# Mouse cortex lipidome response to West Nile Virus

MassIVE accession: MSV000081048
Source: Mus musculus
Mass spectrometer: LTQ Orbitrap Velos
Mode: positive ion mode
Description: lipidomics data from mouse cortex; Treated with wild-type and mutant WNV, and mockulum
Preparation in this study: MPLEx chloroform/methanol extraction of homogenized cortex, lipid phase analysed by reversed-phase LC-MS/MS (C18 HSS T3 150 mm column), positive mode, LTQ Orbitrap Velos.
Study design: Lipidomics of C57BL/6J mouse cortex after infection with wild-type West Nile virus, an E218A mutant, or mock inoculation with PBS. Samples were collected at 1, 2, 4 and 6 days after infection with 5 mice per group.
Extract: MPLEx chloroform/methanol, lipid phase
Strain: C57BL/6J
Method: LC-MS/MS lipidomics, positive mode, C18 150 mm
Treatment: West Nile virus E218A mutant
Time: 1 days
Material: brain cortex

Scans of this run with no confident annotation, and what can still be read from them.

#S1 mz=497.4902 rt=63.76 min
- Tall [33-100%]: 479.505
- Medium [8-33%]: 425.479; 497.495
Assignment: Ion formula probably C32H65O3+. A better scan would help confirm this. Some main peaks are unassigned, so the spectrum may be mixed.

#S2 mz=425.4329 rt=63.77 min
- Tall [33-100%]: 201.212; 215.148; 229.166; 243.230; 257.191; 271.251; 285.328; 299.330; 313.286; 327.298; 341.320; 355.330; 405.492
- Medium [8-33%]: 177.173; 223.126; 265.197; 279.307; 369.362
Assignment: Ion formula probably C28H57O2+. Some main peaks are unassigned, so the spectrum may be mixed.

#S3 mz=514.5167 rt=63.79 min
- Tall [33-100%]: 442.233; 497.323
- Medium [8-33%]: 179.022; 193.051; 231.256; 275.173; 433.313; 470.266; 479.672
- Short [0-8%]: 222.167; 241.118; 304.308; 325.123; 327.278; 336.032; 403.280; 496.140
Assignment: Ion formula probably C32H68NO3+. A better scan would help confirm this. Some main peaks are unassigned, so the spectrum may be mixed.

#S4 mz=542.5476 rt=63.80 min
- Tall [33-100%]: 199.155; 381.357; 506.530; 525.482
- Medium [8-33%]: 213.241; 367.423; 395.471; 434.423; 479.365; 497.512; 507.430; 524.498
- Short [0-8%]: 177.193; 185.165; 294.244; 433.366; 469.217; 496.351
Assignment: Ion formula probably C34H72NO3+. A better scan would help confirm this. Some main peaks are unassigned, so the spectrum may be mixed.

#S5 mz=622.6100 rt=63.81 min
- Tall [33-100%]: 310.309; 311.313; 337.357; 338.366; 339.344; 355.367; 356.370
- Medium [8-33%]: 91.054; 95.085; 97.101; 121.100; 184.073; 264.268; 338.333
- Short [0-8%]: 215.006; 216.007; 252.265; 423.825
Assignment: Likely the lipid Cer 40:1;O2 (C40H79NO3, [M+H]+). Some main peaks are unassigned, so the spectrum may be mixed.

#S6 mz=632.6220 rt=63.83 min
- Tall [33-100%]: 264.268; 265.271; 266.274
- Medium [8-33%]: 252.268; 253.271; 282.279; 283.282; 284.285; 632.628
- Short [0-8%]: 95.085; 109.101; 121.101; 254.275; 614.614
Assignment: The ion is C42H80NO2+. The selected precursor is its M+2 isotope peak.

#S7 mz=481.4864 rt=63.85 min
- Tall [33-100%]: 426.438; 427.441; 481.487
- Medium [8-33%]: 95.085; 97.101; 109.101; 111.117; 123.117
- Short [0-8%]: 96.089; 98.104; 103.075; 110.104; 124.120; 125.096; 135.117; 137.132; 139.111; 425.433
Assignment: Small ions: 139.111 C9H15O+, 137.132 C10H17+, 135.117 C10H15+, 123.117 C9H15+, 111.117 C8H15+, 109.101 C8H13+, 103.075 C5H11O2+, 97.101 C7H13+, 95.085 C7H11+. No formula scored well. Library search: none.

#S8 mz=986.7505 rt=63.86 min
- Tall [33-100%]: 282.278 [C18H36NO+]; 504.513 [C34H66NO+]; 602.489
- Medium [8-33%]: 279.267 [C19H35O+]; 385.273 [C25H37O3+]
- Short [0-8%]: 91.054 [C7H7+]; 93.070 [C7H9+]; 95.085 [C7H11+]; 97.065; 105.070; 107.085; 109.101; 119.085; 121.101 [C9H13+]; 131.085; 135.116; 522.522; 584.480 [C34H67NO4P+]
Assignment: Ion formula probably C59H105NO8P+. (p = 0.59).
Chance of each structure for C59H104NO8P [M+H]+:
- CCC=CCC=CCC=CCC=CCC=CCC=CCCC(=O)OC(COC=CCCCCCCCCCCCCCC)COP(=O)(O)OCCNC(=O)CCCCCCCCCCCCCCC 0.41
- not listed 0.59

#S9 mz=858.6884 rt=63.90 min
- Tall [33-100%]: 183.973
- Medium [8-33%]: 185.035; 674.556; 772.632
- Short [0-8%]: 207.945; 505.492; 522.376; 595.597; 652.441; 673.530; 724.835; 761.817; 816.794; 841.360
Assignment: Ion formula probably C49H97NO8P+. A better scan would help confirm this. Some main peaks are unassigned, so the spectrum may be mixed.

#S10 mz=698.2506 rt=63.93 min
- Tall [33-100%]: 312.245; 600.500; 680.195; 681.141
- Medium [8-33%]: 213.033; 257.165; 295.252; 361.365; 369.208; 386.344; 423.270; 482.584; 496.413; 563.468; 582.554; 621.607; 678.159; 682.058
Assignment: Likely siloxane background ion. A better scan would help confirm this. (p = 0.93)

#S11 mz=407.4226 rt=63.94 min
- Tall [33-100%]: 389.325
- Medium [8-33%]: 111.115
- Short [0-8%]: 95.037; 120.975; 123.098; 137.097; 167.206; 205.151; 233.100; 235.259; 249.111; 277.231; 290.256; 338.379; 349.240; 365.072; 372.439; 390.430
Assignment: The ion is C28H55O+. A better scan would help confirm this. Some main peaks are unassigned, so the spectrum may be mixed.

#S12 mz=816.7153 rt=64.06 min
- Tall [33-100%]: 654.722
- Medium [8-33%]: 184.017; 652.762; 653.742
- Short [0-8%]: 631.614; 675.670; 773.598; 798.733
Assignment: Ion formula probably C48H96NO8+. The selected precursor is its M+2 isotope peak.

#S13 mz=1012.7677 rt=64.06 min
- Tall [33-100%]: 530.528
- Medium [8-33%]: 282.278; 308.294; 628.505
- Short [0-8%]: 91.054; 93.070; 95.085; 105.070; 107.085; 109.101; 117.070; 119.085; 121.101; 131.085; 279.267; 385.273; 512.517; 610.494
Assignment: Small ions: 95.085 C7H11+, 91.054 C7H7+. No formula scored well. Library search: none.

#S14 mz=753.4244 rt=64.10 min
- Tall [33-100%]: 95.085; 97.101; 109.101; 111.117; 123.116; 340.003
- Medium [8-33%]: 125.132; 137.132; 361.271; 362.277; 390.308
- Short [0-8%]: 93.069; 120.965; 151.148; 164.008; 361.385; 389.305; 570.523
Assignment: Small ions: 151.148 C11H19+, 137.132 C10H17+, 125.132 C9H17+, 123.116 C9H15+, 111.117 C8H15+, 109.101 C8H13+, 97.101 C7H13+, 95.085 C7H11+. No formula scored well. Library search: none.

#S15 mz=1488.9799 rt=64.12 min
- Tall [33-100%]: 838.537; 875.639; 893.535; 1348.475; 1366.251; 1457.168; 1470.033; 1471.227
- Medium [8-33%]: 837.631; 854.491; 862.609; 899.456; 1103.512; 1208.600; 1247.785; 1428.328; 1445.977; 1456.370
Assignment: Ion formula probably C83H144NO17P2+. Some main peaks are unassigned, so the spectrum may be mixed.
